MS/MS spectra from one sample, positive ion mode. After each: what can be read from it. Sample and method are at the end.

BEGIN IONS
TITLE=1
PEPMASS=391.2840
59.0603 125
78.0522 103
113.0596 113 C6H9O2+
149.0233 999 C8H5O3+
160.2006 116
END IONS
Best ion formula, uncertain: C24H39O4+. Estimated probability 0.68. The spectrum may be mixed. Eluted at 29.2 min. Collision energy 30.

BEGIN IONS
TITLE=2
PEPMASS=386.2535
50.9986 240
54.9978 313
82.9333 361
88.1121 999 C5H14N+
END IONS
Best ion formula, uncertain: C20H36NO6+. A better scan would help confirm this. Estimated probability 0.79. The spectrum may be mixed. Eluted at 29.2 min. Collision energy 30.

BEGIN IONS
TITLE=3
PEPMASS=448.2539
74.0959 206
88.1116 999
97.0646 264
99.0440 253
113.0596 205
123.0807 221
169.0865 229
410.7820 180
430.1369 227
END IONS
Low-mass fragments fit 113.0596 C6H9O2+, 99.0440 C5H7O2+, 97.0646 C6H9O+, 88.1116 C5H14N+, 74.0959 C4H12N+. The spectrum may be mixed. Eluted at 29.2 min. Collision energy 30.

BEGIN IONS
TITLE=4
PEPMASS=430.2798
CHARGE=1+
74.0964 549 C4H12N+
88.1121 999 C5H14N+
135.9785 369
405.1663 310
END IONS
Best ion formula, uncertain: C22H40NO7+. A better scan would help confirm this. Estimated probability 0.81. The spectrum may be mixed. Eluted at 29.2 min. Collision energy 30.

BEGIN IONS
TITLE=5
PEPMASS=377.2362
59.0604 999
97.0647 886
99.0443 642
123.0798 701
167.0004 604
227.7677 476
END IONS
Best ion formula, uncertain: C18H34NO7+. The selected precursor is its M+1 isotope peak. Estimated probability 0.86. The spectrum may be mixed. Eluted at 29.2 min. Collision energy 30.

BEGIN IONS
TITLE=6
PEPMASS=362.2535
65.9200 344
71.0206 298
97.0647 904 C6H9O+
99.0440 999 C5H7O2+
104.9920 408
111.0801 349 C7H11O+
242.0693 337
END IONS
Best ion formula, uncertain: C18H36NO6+. Estimated probability 0.69. The spectrum may be mixed. Eluted at 29.2 min. Collision energy 30.

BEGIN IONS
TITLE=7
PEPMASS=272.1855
111.0434 698 C6H7O2+
116.0643 311
167.1071 999 C10H15O2+
255.1228 366
END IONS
Best ion formula, uncertain: C14H26NO4+. Estimated probability 0.78. The spectrum may be mixed. Eluted at 29.2 min. Collision energy 30.

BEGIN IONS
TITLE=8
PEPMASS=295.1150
59.9977 205
123.0809 251 C8H11O+
176.9719 206
295.1164 999 C13H20NaO6+ precursor
END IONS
C13H20NaO6+; most likely C13H20O6 as [M+Na]+. No structure assigned. Another ion of the same compound would help confirm this. Estimated probability 0.86. The spectrum may be mixed. Eluted at 29.2 min. Collision energy 30.

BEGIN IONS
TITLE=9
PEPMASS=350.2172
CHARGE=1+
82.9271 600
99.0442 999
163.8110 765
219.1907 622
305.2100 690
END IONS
Composition C16H32NO7+; not identified further. A better scan would help confirm this. Much of the strong signal is not assigned to this ion. Eluted at 29.3 min. Collision energy 30.

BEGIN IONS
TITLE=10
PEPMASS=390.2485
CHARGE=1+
71.0871 679
88.1119 924 C5H14N+
149.0234 999 C8H5O3+
309.1747 632
END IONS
Best ion formula, uncertain: C19H36NO7+. A better scan would help confirm this. Estimated probability 0.87. Eluted at 29.3 min. Collision energy 30.

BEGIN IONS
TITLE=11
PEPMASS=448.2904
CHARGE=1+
58.9444 128
59.0606 174
65.9421 151
74.0963 207 C4H12N+
88.1118 999 C5H14N+
97.0646 238 C6H9O+
99.0440 261 C5H7O2+
115.0755 190 C6H11O2+
263.1222 165
END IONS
Best ion formula, uncertain: C22H42NO8+. Estimated probability 0.51. Eluted at 29.3 min. Collision energy 30.

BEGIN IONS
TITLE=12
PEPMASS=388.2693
74.0964 267 C4H12N+
88.0822 189
88.1121 999 C5H14N+
123.0804 206 C8H11O+
242.9462 199
END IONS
Best ion formula, uncertain: C20H38NO6+. Estimated probability 0.64. The spectrum may be mixed. Eluted at 29.3 min. Collision energy 30.

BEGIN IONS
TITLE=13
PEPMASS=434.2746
74.0964 999 C4H12N+
88.1121 688 C5H14N+
97.0652 390 C6H9O+
99.0439 579 C5H7O2+
END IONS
Best ion formula, uncertain: C21H40NO8+. A better scan would help confirm this. Estimated probability 0.85. The spectrum may be mixed. Eluted at 29.3 min. Collision energy 30.

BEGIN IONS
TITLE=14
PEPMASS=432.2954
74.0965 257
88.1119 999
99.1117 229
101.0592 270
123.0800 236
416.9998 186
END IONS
Candidate ion formulas, none certain: C22H42NO7+ 0.86. The first would be C22H41NO7 as [M+H]+. Assuming C22H42NO7+: assigned ions: 123.0800 C8H11O+, 101.0592 C5H9O2+, 88.1119 C5H14N+, 74.0965 C4H12N+. Eluted at 29.3 min. Collision energy 30.

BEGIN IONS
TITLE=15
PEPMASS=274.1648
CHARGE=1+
62.9446 377
96.9590 303
111.0801 559 C7H11O+
121.1002 408 C9H13+
193.1231 581
211.1331 476 C12H19O3+
221.1164 500 C13H17O3+
239.0948 317
239.1279 999 C13H19O4+
END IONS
Best ion formula, uncertain: C13H24NO5+. Estimated probability 0.65. Eluted at 29.3 min. Collision energy 30.

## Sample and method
Sample origin: Caenorhabditis elegans
Instrument: Thermo Orbitrap ID-X Tribrid
This injection: method: positive mode lipidomics, C18; medium: NGM plates with OP50, 51 mM NaCl; material: whole worms (day 1 adults); time: day 1 adult; genotype: osm-8(dr170) mutant; sample source: C.Elegans tissue
Project: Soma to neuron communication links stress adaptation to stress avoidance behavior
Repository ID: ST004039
